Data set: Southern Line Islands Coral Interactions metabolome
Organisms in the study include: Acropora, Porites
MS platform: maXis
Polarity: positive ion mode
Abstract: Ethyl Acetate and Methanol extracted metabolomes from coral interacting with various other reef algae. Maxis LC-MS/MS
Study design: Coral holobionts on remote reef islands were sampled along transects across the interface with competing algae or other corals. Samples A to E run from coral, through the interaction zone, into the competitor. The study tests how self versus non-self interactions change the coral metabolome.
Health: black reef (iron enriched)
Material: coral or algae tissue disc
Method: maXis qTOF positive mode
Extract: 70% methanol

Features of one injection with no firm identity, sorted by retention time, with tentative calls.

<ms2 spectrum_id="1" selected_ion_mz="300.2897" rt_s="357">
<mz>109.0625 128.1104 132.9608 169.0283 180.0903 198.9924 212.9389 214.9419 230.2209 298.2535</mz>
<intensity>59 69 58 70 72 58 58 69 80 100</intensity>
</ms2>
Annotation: Tentative composition C18H38NO2+. Much of the strong signal is not assigned to this ion.

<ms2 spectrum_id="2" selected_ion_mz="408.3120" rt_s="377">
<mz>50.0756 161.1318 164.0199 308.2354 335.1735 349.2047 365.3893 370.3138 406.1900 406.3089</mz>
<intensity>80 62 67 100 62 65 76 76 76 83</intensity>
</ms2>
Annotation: Tentative composition C24H42NO4+. Much of the strong signal is not assigned to this ion.

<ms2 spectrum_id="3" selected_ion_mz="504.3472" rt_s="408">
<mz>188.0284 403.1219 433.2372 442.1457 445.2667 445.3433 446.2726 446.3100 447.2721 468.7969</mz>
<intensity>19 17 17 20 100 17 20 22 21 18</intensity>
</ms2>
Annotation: Tentative composition C26H51NO6P+. This ion alone may not settle the call. Much of the strong signal is not assigned to this ion.

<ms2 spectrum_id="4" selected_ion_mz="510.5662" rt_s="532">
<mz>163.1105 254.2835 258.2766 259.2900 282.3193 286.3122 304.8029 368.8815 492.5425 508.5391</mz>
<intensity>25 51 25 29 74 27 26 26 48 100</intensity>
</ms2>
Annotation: Tentative composition C34H72NO+. The call may need more than this one scan.

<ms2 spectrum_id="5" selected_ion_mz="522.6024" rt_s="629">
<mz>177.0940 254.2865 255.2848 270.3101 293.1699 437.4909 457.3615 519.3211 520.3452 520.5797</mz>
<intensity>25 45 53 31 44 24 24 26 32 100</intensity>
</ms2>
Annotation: Tentative composition C36H76N+. A better scan would help confirm this.
